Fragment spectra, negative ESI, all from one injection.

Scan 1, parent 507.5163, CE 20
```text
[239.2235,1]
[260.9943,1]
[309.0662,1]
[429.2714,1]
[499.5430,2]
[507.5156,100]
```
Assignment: Composition C34H67O2-; not identified further. This scan alone may not settle the call. Elutes at 7.4 min.

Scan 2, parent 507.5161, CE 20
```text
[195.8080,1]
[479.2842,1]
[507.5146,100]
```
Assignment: Composition C34H67O2-; not identified further. This scan alone may not settle the call. Elutes at 7.4 min.

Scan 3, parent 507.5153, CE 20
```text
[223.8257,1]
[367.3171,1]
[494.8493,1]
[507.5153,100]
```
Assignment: Composition C34H67O2-; not identified further. This scan alone may not settle the call. Elutes at 7.4 min.

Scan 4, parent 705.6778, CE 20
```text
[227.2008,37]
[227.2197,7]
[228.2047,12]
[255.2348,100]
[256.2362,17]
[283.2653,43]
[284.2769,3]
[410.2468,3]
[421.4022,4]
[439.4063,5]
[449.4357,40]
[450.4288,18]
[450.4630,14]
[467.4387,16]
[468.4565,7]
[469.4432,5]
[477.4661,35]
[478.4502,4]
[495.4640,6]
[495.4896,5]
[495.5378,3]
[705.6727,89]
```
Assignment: Candidate ion formulas, none certain: C46H89O4-, score 0.82. If C46H89O4-: fragments: 477.4661 C32H61O2-, 449.4357 C30H57O2-, 283.2653 C18H35O2-, 255.2348 C16H31O2-, 227.2008 C14H27O2-. Elutes at 8.0 min.

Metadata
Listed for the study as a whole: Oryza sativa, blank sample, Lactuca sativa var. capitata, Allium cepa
Mass spectrometer: Waters Xevo G2 Q-Tof
Sample metadata: tissue: leaf, stem; organism: Benincasa hispida; cultivar: Hime tougan; growth med: soil (promix and vermiculite)
Project: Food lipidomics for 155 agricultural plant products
